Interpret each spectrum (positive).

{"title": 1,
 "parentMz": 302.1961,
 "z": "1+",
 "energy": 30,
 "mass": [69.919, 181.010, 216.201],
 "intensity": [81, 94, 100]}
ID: Ion formula probably C15H28NO5+. This scan alone may not settle the call. Much of the strong signal is not assigned to this ion. Eluted at 15.5 min.

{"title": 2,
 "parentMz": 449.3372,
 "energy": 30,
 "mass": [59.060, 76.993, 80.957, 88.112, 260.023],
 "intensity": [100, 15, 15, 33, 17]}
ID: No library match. Candidate ion formulas, none certain: C26H45N2O4+ 0.37. Low-mass fragments fit 88.112 C5H14N+, 59.060 C2H7N2+. The spectrum may be mixed. Eluted at 15.5 min.

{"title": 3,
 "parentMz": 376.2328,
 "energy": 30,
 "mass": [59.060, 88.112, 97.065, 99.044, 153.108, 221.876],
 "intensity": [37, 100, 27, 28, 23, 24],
 "label": ["", "C5H14N+", "C6H9O+", "C5H7O2+", "", ""]}
ID: Ion formula probably C18H34NO7+. This scan alone may not settle the call. Estimated probability 0.85. Eluted at 15.5 min.

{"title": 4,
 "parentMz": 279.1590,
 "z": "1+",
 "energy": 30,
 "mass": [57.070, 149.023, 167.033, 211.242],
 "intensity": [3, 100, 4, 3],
 "label": ["", "C8H5O3+ (loss of C8H18O)", "C8H7O4+ (loss of C8H16)", ""]}
ID: [M+H]+ of C16H22O4; best candidate, uncertain: MEHP, CCCCC(CC)COC(=O)c1ccccc1C(=O)O. Estimated probability 0.66. Eluted at 15.5 min.
Candidates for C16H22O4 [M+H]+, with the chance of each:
MEHP, CCCCC(CC)COC(=O)c1ccccc1C(=O)O 66%
Octyl hydrogen phthalate, CCCCCCCCOC(=O)c1ccccc1C(=O)O 4%
other 30%

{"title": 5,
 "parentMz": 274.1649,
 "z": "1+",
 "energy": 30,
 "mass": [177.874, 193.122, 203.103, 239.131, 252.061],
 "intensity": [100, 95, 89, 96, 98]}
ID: Composition C13H24NO5+; not identified further. This scan alone may not settle the call. The spectrum may be mixed. Eluted at 15.5 min.

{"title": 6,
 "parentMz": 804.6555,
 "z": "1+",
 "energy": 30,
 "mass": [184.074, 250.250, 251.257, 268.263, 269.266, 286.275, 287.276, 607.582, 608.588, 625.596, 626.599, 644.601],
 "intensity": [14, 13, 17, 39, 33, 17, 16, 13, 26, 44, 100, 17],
 "label": ["C12H10NO+", "", "", "C17H34NO+", "", "", "", "C43H75O+ (loss of C2H15NO9)", "C43H76O+•", "", "C43H78O2+•", ""]}
ID: Lipid HexCer 39:0;O4 (C45H89NO10, [M+H]+); chains and positions are not fixed. This scan alone may not settle the call. Estimated probability 0.92. Eluted at 15.5 min.

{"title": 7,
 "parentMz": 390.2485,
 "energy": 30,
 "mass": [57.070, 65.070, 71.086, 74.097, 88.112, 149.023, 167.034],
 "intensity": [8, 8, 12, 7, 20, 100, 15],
 "label": ["C4H9+", "", "C5H11+", "C4H12N+", "C5H14N+", "C8H5O3+", "C8H7O4+"]}
ID: Ion formula probably C19H36NO7+. Another ion of the same compound would help confirm this. Estimated probability 0.68. Eluted at 15.5 min.

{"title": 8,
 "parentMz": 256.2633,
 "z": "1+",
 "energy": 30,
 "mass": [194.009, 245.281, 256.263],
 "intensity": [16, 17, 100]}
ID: Ion formula probably C16H34NO+. May be an in-source fragment. Eluted at 15.5 min.

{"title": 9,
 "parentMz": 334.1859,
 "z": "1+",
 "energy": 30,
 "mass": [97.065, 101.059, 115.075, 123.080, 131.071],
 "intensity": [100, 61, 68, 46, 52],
 "label": ["C6H9O+", "C5H9O2+", "C6H11O2+", "C8H11O+", "C6H11O3+"]}
ID: Composition C15H28NO7+; not identified further. This scan alone may not settle the call. Estimated probability 0.91. Eluted at 15.5 min.

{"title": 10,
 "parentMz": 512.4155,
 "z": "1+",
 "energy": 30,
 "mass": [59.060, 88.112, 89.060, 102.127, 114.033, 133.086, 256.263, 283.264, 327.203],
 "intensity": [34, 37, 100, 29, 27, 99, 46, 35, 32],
 "label": ["", "", "C4H9O2+", "", "", "C6H13O3+", "C16H34NO+", "", ""]}
ID: Ion formula probably C26H58NO8+. Estimated probability 0.89. The spectrum may be mixed. Eluted at 15.5 min.

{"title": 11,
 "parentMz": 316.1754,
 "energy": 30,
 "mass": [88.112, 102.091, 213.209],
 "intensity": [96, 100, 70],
 "label": ["C5H14N+", "C5H12NO+", ""]}
ID: Ion formula probably C15H26NO6+. This scan alone may not settle the call. Estimated probability 0.88. The spectrum may be mixed. Eluted at 15.5 min.

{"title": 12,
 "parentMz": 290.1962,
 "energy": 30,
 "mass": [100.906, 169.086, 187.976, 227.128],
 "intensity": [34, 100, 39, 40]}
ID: Ion formula probably C14H28NO5+. This scan alone may not settle the call. Much of the strong signal is not assigned to this ion. The spectrum may be mixed. Eluted at 15.5 min.

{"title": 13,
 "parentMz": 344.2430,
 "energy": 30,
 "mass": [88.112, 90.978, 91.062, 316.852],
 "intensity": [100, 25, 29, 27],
 "label": ["C5H14N+", "", "", ""]}
ID: Ion formula probably C18H34NO5+. This scan alone may not settle the call. Estimated probability 0.90. The spectrum may be mixed. Eluted at 15.5 min.

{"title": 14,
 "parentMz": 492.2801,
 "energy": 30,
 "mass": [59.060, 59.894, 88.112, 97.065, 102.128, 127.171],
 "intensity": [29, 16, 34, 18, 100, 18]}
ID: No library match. Formula: undetermined. Low-mass fragments fit 102.128 C6H16N+, 97.065 C6H9O+, 88.112 C5H14N+, 59.060 C2H7N2+. The spectrum may be mixed. Eluted at 15.5 min.

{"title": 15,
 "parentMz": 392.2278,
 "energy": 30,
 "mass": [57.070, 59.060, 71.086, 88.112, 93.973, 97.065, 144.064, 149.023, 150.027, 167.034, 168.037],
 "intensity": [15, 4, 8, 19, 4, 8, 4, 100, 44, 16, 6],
 "label": ["C4H9+", "", "C5H11+", "", "", "C6H9O+", "", "C8H5O3+", "", "C8H7O4+", ""]}
ID: Ion formula probably C18H34NO8+. The call may need more than this one scan. Estimated probability 0.68. The spectrum may be mixed. Eluted at 15.5 min.

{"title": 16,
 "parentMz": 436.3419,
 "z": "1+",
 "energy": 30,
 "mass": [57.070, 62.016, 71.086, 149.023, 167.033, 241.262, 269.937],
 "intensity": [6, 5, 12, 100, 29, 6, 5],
 "label": ["C4H9+", "", "C5H11+", "C8H5O3+", "C8H7O4+", "", ""]}
ID: Likely formula C26H42O4 ([M+NH4]+, ion C26H46NO4+). Estimated probability 0.93. Eluted at 15.5 min.
Candidates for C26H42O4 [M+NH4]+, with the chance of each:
Dinonyl phthalate, CCCCCCCCCOC(=O)c1ccccc1C(=O)OCCCCCCCCC 11%
Octyl decyl phthalate, CCCCCCCCCCOC(=O)c1ccccc1C(=O)OCCCCCCCC 5%
1-O-heptyl 2-O-undecyl benzene-1,2-dicarboxylate, CCCCCCCCCCCOC(=O)c1ccccc1C(=O)OCCCCCCC 4%
bis(2-ethylheptyl) benzene-1,2-dicarboxylate, CCCCCC(CC)COC(=O)c1ccccc1C(=O)OCC(CC)CCCCC 3%
other 77%

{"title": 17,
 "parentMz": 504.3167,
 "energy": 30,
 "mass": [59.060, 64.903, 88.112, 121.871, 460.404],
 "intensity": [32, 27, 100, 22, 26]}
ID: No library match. Formula: undetermined. Low-mass fragments fit 88.112 C5H14N+, 59.060 C2H7N2+. Eluted at 15.5 min.

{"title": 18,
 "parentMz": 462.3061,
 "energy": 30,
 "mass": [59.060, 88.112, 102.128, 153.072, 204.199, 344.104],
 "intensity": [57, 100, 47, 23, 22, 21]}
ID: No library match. Formula: undetermined. Low-mass fragments fit 102.128 C6H16N+, 88.112 C5H14N+, 59.060 C2H7N2+. The spectrum may be mixed. Eluted at 15.5 min.

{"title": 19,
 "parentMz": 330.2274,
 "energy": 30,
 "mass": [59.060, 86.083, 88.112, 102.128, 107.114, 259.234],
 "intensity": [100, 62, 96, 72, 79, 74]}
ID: Ion formula probably C17H32NO5+. Much of the strong signal is not assigned to this ion. The spectrum may be mixed. Eluted at 15.5 min.

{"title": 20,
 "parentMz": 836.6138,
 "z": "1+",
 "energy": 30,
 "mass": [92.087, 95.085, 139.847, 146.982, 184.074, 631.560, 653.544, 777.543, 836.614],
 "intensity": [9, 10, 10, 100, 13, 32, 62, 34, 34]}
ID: Composition C46H88NNaO8P+; not identified further. Another ion of the same compound would help confirm this. Eluted at 15.5 min.

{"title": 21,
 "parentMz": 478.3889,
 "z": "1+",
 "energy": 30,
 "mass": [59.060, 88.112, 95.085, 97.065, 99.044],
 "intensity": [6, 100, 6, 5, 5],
 "label": ["", "C5H14N+", "C7H11+", "C6H9O+", "C5H7O2+"]}
ID: Ion formula probably C29H52NO4+. Estimated probability 0.76. The spectrum may be mixed. Eluted at 15.5 min.

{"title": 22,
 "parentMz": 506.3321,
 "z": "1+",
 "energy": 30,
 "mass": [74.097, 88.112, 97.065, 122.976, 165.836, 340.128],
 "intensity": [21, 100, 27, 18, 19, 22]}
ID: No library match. Candidate ion formulas, none certain: C25H48NO9+ 0.56. Low-mass fragments fit 97.065 C6H9O+, 88.112 C5H14N+, 74.097 C4H12N+. Eluted at 15.5 min.

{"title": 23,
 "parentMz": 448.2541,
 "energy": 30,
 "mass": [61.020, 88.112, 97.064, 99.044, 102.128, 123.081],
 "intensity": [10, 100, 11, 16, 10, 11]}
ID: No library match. Formula: undetermined. Low-mass fragments fit 99.044 C5H7O2+, 97.064 C6H9O+, 88.112 C5H14N+. The spectrum may be mixed. Eluted at 15.5 min.

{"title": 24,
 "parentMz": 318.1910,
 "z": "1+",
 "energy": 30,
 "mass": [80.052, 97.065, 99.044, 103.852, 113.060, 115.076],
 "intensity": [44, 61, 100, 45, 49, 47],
 "label": ["", "C6H9O+", "C5H7O2+", "", "C6H9O2+", "C6H11O2+"]}
ID: Likely formula C15H24O6 ([M+NH4]+, ion C15H28NO6+). Estimated probability 0.73. Eluted at 15.5 min.

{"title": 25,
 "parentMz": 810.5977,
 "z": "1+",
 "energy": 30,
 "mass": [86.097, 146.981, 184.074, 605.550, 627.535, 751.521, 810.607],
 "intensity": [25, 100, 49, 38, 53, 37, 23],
 "label": ["C5H12N+", "C2H5NaO4P+", "", "C39H73O4+", "C41H71O4+ (loss of C3H15NNaO4P)", "", ""]}
ID: Composition C44H86NNaO8P+; not identified further. This scan alone may not settle the call. Estimated probability 0.93. Eluted at 15.5 min.

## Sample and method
Source: Caenorhabditis elegans
Instrument: Thermo Orbitrap ID-X Tribrid
Run details: genotype: osm-8(dr170) mutant; method: positive mode lipidomics, C18; material: whole worms (day 1 adults); medium: NGM plates with OP50, 51 mM NaCl; time: day 1 adult; sample source: C.Elegans tissue
Study: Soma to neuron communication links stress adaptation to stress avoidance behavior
